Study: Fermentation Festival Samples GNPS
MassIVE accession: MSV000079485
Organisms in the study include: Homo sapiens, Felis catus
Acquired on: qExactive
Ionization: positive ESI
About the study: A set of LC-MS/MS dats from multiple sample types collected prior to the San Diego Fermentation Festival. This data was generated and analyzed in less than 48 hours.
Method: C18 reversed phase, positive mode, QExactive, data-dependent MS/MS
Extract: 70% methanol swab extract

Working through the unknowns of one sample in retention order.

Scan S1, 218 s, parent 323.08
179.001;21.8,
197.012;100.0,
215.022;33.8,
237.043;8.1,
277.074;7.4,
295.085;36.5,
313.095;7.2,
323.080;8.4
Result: Likely metal adduct ion. (p = 0.71)

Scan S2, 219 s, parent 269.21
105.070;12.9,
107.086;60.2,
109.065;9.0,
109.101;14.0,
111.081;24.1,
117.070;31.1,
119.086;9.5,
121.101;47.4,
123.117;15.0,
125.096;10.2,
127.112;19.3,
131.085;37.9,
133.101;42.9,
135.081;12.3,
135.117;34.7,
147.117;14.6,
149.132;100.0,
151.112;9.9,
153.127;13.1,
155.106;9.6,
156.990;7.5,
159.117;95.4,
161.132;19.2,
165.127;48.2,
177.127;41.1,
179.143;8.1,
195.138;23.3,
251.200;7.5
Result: Low-mass fragments fit 151.112 C10H15O+, 149.132 C11H17+, 135.117 C10H15+, 127.112 C8H15O+, 123.117 C9H15+, 111.081 C7H11O+, 109.101 C8H13+, 109.065 C7H9O+, 107.086 C8H11+.

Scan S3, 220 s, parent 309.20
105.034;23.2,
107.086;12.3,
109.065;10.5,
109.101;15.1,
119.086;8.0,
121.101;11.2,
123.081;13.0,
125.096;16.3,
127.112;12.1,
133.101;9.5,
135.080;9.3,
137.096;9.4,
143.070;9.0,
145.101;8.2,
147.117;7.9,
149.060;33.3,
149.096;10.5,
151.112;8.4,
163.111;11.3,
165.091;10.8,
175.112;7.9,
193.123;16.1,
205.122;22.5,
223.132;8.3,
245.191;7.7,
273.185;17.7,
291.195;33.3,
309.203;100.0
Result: Low-mass fragments fit 147.117 C11H15+, 145.101 C11H13+, 133.101 C10H13+, 127.112 C8H15O+, 125.096 C8H13O+, 123.081 C8H11O+, 119.086 C9H11+, 109.101 C8H13+, 109.065 C7H9O+, 107.086 C8H11+.

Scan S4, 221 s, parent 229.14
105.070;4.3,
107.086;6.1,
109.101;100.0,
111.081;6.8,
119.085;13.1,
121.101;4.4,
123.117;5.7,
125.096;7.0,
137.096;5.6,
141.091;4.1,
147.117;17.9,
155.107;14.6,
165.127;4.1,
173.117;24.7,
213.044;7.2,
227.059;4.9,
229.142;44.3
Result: No confident match or formula.

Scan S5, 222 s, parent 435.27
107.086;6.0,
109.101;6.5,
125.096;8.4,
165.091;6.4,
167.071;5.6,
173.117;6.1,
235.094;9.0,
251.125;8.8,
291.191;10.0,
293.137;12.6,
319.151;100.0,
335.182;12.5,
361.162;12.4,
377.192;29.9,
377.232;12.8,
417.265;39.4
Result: Low-mass fragments fit 109.101 C8H13+, 107.086 C8H11+.

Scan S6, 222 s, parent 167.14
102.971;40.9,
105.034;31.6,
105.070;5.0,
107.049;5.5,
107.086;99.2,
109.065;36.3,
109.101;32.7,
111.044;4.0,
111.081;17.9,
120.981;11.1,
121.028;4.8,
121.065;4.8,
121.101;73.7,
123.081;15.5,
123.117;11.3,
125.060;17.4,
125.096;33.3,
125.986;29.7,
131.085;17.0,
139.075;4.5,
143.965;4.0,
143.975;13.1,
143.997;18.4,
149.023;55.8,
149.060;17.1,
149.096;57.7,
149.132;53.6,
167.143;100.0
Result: Low-mass fragments fit 109.101 C8H13+.

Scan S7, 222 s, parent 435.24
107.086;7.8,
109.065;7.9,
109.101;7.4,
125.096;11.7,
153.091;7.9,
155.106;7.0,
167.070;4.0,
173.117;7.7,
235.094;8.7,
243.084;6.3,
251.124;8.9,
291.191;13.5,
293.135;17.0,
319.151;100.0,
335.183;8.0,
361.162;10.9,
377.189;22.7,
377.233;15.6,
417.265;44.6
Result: Low-mass fragments fit 173.117 C9H17O3+, 125.096 C8H13O+, 109.101 C8H13+, 109.065 C7H9O+, 107.086 C8H11+.

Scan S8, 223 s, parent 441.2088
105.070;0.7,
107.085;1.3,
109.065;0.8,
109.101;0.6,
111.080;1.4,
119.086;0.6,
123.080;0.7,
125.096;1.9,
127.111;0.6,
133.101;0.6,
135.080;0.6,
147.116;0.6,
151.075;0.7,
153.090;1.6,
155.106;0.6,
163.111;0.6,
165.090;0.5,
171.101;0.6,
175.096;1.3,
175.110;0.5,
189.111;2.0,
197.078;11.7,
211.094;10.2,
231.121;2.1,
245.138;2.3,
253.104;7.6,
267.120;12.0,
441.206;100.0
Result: Low-mass fragments fit 123.080 C8H11O+, 119.086 C9H11+, 109.101 C8H13+, 109.065 C7H9O+, 107.085 C8H11+, 105.070 C8H9+.

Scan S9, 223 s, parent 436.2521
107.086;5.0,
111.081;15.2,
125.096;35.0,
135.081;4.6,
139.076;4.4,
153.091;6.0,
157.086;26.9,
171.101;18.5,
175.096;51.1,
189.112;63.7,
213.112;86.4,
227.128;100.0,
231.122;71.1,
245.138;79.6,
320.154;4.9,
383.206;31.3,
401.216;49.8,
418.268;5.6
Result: Low-mass fragments fit 125.096 C8H13O+, 111.081 C7H11O+, 107.086 C8H11+.

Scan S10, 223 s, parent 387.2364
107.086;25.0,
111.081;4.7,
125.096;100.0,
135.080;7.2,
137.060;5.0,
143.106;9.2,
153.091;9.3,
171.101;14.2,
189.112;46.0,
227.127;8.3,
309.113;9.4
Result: Low-mass fragments fit 125.096 C8H13O+, 107.086 C8H11+.

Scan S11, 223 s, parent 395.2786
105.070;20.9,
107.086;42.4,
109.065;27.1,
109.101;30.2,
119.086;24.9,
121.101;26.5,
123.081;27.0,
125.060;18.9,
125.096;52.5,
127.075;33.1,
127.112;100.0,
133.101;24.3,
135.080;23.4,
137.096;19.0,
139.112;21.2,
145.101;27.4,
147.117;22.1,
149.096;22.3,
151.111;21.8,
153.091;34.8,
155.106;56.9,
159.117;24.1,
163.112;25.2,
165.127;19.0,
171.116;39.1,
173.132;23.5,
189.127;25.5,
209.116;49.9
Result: Low-mass fragments fit 173.132 C13H17+, 171.116 C13H15+, 159.117 C12H15+, 147.117 C11H15+, 145.101 C11H13+, 139.112 C9H15O+, 133.101 C10H13+, 127.112 C8H15O+, 127.075 C7H11O2+, 125.096 C8H13O+, 125.060 C7H9O2+, 123.081 C8H11O+, 119.086 C9H11+, 109.101 C8H13+, 109.065 C7H9O+, 107.086 C8H11+, 105.070 C8H9+.

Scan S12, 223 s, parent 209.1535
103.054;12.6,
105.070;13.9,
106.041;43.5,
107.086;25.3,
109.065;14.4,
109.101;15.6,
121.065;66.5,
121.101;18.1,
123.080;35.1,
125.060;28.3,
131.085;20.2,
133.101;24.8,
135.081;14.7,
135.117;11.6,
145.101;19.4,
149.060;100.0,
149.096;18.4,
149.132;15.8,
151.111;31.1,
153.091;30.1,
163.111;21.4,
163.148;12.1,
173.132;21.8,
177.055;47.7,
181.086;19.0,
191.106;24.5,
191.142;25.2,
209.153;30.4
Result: Low-mass fragments fit 163.148 C12H19+, 149.132 C11H17+, 135.117 C10H15+, 135.081 C9H11O+, 133.101 C10H13+, 125.060 C7H9O2+, 123.080 C8H11O+, 121.065 C8H9O+, 109.101 C8H13+, 109.065 C7H9O+, 107.086 C8H11+, 105.070 C8H9+.

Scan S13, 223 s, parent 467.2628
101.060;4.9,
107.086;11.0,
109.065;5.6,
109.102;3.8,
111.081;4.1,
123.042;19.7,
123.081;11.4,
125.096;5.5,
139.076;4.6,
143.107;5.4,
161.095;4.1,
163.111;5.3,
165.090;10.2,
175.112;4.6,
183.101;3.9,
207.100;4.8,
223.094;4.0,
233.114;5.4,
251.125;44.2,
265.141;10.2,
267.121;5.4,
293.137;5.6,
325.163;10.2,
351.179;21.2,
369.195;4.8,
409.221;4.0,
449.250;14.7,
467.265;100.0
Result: Low-mass fragments fit 143.107 C8H15O2+, 123.081 C8H11O+, 111.081 C7H11O+, 109.102 C8H13+, 109.065 C7H9O+, 107.086 C8H11+, 101.060 C5H9O2+.

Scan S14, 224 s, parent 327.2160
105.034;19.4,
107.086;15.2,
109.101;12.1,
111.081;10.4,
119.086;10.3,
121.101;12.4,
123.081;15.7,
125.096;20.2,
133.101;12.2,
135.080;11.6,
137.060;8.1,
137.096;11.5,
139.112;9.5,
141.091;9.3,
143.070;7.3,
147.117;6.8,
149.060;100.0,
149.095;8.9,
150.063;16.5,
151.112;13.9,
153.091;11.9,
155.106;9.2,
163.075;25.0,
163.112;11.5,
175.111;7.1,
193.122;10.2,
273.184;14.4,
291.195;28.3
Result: Low-mass fragments fit 163.112 C11H15O+, 147.117 C11H15+, 143.070 C7H11O3+, 141.091 C8H13O2+, 137.096 C9H13O+, 135.080 C9H11O+, 133.101 C10H13+, 123.081 C8H11O+, 119.086 C9H11+, 111.081 C7H11O+, 109.101 C8H13+, 107.086 C8H11+.

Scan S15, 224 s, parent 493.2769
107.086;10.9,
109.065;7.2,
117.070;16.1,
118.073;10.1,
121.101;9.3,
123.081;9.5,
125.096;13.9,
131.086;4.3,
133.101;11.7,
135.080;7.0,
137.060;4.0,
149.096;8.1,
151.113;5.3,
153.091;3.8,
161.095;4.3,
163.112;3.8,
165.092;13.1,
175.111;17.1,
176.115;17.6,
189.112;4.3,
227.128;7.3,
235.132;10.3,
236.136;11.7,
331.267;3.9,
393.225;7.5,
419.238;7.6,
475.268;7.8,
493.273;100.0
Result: Low-mass fragments fit 165.092 C10H13O2+, 163.112 C11H15O+, 149.096 C10H13O+, 133.101 C10H13+, 131.086 C10H11+, 125.096 C8H13O+, 123.081 C8H11O+, 117.070 C9H9+, 109.065 C7H9O+, 107.086 C8H11+.

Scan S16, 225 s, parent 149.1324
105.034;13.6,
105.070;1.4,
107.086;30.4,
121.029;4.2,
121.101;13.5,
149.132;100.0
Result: Low-mass fragments fit 107.086 C8H11+.

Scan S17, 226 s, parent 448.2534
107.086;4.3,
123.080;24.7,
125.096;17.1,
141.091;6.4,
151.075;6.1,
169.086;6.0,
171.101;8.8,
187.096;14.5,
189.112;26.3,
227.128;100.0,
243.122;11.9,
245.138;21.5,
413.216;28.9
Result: Low-mass fragments fit 125.096 C8H13O+, 123.080 C8H11O+.

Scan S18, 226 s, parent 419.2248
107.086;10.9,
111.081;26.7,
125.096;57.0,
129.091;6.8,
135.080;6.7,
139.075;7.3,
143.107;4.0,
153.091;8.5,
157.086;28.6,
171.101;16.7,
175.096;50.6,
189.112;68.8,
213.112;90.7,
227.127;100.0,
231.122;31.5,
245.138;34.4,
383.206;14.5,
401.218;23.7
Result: Low-mass fragments fit 129.091 C7H13O2+, 125.096 C8H13O+, 111.081 C7H11O+, 107.086 C8H11+.

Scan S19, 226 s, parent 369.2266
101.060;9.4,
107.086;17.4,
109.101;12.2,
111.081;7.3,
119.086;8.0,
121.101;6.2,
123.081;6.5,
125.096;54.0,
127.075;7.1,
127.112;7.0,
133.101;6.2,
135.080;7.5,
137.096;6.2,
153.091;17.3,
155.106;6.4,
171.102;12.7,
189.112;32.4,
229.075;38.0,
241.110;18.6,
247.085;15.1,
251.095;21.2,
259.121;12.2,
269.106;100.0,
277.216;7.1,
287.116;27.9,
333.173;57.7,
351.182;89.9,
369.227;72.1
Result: Low-mass fragments fit 137.096 C9H13O+, 133.101 C10H13+, 127.112 C8H15O+, 127.075 C7H11O2+, 125.096 C8H13O+, 123.081 C8H11O+, 119.086 C9H11+, 111.081 C7H11O+, 109.101 C8H13+, 107.086 C8H11+, 101.060 C5H9O2+.
